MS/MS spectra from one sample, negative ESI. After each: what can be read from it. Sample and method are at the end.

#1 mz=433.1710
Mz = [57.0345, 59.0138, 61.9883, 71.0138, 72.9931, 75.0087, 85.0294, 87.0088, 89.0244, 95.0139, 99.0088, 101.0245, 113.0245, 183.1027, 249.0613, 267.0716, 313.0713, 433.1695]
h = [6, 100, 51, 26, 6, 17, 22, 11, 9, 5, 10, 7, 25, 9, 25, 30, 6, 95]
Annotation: Small ions: 113.0245 C5H5O3-, 101.0245 C4H5O3-, 99.0088 C4H3O3-, 95.0139 C5H3O2-, 89.0244 C3H5O3-, 87.0088 C3H3O3-, 85.0294 C4H5O2-, 75.0087 C2H3O3-, 72.9931 C2HO3-, 71.0138 C3H3O2-, 59.0138 C2H3O2-, 57.0345 C3H5O-. Commonly read as 113.0245 (hexuronic acid or hexose fragment), though other structures fit. Collision energy 27.5.

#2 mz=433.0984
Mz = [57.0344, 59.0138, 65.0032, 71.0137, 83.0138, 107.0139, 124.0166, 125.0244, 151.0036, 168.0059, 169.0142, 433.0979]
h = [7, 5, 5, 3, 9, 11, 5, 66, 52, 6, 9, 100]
assignment = ["C3H5O-", "C2H3O2-", "C4HO-", "C3H3O2-", "C4H3O2-", "", "", "C6H5O3-", "", "", "C7H5O5-", "C17H21O13- precursor"]
Annotation: Ion formula probably C17H21O13-. Collision energy 27.5.

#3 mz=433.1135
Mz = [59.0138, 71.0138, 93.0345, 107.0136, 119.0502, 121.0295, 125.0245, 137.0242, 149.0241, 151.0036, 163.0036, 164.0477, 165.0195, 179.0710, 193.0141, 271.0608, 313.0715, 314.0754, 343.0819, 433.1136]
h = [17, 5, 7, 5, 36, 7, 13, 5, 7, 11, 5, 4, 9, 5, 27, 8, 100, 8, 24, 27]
assignment = ["C2H3O2-", "C3H3O2-", "C6H5O-", "", "C8H7O-", "C7H5O2-", "C6H5O3-", "C7H5O3-", "C8H5O3-", "", "", "", "C8H5O4-", "C10H11O3-", "C9H5O5-", "C15H11O5-", "C17H13O6-", "", "C18H15O7- (C3H6O3 lost)", "C21H21O10- precursor"]
Annotation: Likely 8-C-Glucosylnaringenin, O=C1CC(c2ccc(O)cc2)Oc2c1c(O)cc(O)c2C1OC(CO)C(O)C(O)C1O or a close isomer (C21H22O10, [M-H]-). Class: Flavonoids. Collision energy 27.5.
Structure candidates for C21H22O10 [M-H]-, most likely first: 0.17 Hemiphloin, O=C1CC(c2ccc(O)cc2)Oc2cc(O)c(C3OC(CO)C(O)C(O)C3O)c(O)c21 | 0.13 8-C-Glucosylnaringenin, O=C1CC(c2ccc(O)cc2)Oc2c1c(O)cc(O)c2C1OC(CO)C(O)C(O)C1O | 0.70 other

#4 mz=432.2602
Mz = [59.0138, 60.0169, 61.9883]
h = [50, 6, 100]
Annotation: Small ions: 59.0138 C2H3O2-. Ranked ion formulas (unconfirmed): C21H38NO8- 0.85. Collision energy 27.5.

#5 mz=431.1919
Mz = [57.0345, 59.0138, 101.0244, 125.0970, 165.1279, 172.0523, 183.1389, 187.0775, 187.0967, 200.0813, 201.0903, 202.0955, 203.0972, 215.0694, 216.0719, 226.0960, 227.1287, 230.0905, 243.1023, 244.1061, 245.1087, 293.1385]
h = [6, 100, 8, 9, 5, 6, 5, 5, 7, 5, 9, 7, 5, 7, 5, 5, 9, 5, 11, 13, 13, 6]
assignment = ["C3H5O-", "C2H3O2-", "C4H5O3-", "C8H13O-", "C11H17O-", "", "C11H19O2-", "C12H11O2-", "", "", "", "", "", "", "", "", "C12H19O4-", "", "", "", "", ""]
Annotation: Ion formula probably C20H31O10-. Collision energy 27.5.

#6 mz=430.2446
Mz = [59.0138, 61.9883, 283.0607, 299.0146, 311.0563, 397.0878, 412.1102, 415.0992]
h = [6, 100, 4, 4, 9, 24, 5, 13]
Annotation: Small ions: 59.0138 C2H3O2-. Ranked ion formulas (unconfirmed): C21H36NO8- 0.17. Collision energy 27.5.

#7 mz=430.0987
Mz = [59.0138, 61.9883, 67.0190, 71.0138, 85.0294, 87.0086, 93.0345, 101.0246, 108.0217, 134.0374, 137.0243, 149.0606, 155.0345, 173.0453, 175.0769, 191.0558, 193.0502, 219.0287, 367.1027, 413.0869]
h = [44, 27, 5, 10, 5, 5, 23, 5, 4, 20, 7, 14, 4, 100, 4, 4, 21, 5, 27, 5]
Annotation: Small ions: 101.0246 C4H5O3-, 93.0345 C6H5O-, 87.0086 C3H3O3-, 71.0138 C3H3O2-, 59.0138 C2H3O2-. Commonly read as 93.0345 (phenolate), though other structures fit. Collision energy 27.5.

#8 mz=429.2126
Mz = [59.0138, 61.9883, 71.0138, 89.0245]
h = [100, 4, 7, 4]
assignment = ["C2H3O2-", "", "C3H3O2-", "C3H5O3-"]
Annotation: C21H33O9-; most likely C21H34O9 as [M-H]-. No structure assigned. Collision energy 27.5.

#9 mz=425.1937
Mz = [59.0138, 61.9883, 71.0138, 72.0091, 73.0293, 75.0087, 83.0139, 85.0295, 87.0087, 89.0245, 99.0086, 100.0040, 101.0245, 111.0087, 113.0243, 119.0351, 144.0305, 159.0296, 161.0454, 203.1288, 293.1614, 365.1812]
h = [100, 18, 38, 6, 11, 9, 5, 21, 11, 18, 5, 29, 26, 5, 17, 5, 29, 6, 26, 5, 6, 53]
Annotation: Small ions: 144.0305 C5H6NO4-, 113.0243 C5H5O3-, 101.0245 C4H5O3-, 100.0040 C3H2NO3-, 89.0245 C3H5O3-, 87.0087 C3H3O3-, 85.0295 C4H5O2-, 75.0087 C2H3O3-, 73.0293 C3H5O2-, 72.0091 C2H2NO2-, 71.0138 C3H3O2-, 59.0138 C2H3O2-. Commonly read as 113.0243 (hexuronic acid or hexose fragment), 89.0245 (lactate), though other structures fit. Collision energy 27.5.

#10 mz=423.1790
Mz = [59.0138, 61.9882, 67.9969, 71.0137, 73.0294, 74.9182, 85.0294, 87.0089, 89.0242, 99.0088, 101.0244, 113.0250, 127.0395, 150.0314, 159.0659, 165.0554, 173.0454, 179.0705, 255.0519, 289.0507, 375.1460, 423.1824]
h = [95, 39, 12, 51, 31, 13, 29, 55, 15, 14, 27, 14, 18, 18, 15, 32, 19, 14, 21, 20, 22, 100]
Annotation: Small ions: 150.0314 C6H4N3O2-, 113.0250 C5H5O3-, 101.0244 C4H5O3-, 99.0088 C4H3O3-, 89.0242 C3H5O3-, 87.0089 C3H3O3-, 85.0294 C4H5O2-, 73.0294 C3H5O2-, 71.0137 C3H3O2-, 59.0138 C2H3O2-. Commonly read as 89.0242 (lactate), though other structures fit. Ranked ion formulas (unconfirmed): C21H23N6O4- 0.31. Collision energy 27.5.

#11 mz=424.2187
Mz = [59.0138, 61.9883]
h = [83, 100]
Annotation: Small ions: 59.0138 C2H3O2-. Ranked ion formulas (unconfirmed): C18H34NO10- 0.88. Collision energy 27.5.

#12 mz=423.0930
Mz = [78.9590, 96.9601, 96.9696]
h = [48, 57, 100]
assignment = ["O3P-", "", "H2O4P-"]
Annotation: C12H24O14P-; most likely C12H25O14P as [M-H]-. No structure assigned. Collision energy 27.5.
Structure candidates for C12H25O14P [M-H]-, most likely first: 0.12 O=P(O)(O)OC(C(O)CO)C(OC1OC(CO)C(O)C(O)C1O)C(O)CO | 0.04 O=P(O)(OCC(O)C(O)C(O)C(O)CO)OC1C(O)C(O)C(O)C(O)C1O | 0.84 other

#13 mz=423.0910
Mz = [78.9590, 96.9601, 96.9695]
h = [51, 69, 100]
assignment = ["O3P-", "", "H2O4P-"]
Annotation: C12H24O14P-; most likely C12H25O14P as [M-H]-. No structure assigned. Collision energy 27.5.
Structure candidates for C12H25O14P [M-H]-, most likely first: 0.12 O=P(O)(O)OC(C(O)CO)C(OC1OC(CO)C(O)C(O)C1O)C(O)CO | 0.04 O=P(O)(OCC(O)C(O)C(O)C(O)CO)OC1C(O)C(O)C(O)C(O)C1O | 0.84 other

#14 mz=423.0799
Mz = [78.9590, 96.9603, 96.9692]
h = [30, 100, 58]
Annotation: Reads as inorganic or metal-containing ion. Collision energy 27.5.

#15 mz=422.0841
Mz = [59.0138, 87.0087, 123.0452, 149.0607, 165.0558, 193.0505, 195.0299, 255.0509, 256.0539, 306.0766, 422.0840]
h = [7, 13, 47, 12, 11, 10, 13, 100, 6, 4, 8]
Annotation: Small ions: 123.0452 C7H7O2-, 87.0087 C3H3O3-, 59.0138 C2H3O2-. Collision energy 27.5.

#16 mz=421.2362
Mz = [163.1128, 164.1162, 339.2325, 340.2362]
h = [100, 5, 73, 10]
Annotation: Not annotated. Collision energy 27.5.

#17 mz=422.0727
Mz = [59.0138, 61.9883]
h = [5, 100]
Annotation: Ranked ion formulas (unconfirmed): C18H16NO11- 0.88. Collision energy 27.5.

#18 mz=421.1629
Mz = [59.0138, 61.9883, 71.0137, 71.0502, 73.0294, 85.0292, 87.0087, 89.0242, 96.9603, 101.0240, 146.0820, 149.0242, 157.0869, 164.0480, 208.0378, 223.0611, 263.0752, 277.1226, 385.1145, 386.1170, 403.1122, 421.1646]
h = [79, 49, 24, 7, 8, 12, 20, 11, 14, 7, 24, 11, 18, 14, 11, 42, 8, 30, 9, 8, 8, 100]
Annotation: Small ions: 146.0820 C6H12NO3-, 101.0240 C4H5O3-, 89.0242 C3H5O3-, 87.0087 C3H3O3-, 85.0292 C4H5O2-, 73.0294 C3H5O2-, 71.0502 C4H7O-, 71.0137 C3H3O2-, 59.0138 C2H3O2-. Collision energy 27.5.

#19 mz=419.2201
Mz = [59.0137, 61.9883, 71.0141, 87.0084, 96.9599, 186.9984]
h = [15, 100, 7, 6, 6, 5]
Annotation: Small ions: 87.0084 C3H3O3-, 71.0141 C3H3O2-, 59.0137 C2H3O2-. Ranked ion formulas (unconfirmed): C22H31N2O6- 0.10. Collision energy 27.5.

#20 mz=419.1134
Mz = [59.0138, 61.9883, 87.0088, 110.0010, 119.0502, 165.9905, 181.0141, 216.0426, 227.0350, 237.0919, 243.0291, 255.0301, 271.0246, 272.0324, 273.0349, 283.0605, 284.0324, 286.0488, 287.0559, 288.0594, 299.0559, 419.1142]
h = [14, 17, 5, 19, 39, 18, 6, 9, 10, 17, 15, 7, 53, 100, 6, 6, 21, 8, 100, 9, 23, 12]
assignment = ["C2H3O2-", "", "C3H3O3-", "", "C8H7O-", "", "C8H5O5-", "", "C13H7O4-", "C16H13O2-", "", "", "", "C14H8O6-•", "", "", "C15H8O6-•", "", "C15H11O6-", "", "C16H11O6-", "C24H19O7- precursor"]
Annotation: Ion formula probably C24H19O7-. Collision energy 27.5.

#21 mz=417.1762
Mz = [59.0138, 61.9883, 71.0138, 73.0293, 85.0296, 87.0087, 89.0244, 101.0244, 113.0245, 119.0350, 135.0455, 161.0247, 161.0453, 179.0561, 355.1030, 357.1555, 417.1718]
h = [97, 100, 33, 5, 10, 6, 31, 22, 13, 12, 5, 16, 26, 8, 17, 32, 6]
assignment = ["C2H3O2-", "", "C3H3O2-", "C3H5O2-", "C4H5O2-", "C3H3O3-", "C3H5O3-", "C4H5O3-", "C5H5O3-", "C4H7O4-", "C8H7O2-", "C9H5O3-", "C6H9O5-", "C6H11O6-", "C16H19O9- (C3H10O lost)", "C17H25O8- (C2H4O2 lost)", ""]
Annotation: Composition C19H29O10-; not identified further. Collision energy 27.5.

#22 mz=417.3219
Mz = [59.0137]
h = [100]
assignment = ["C2H3O2-"]
Annotation: Ion formula probably C23H45O6-. Collision energy 27.5.
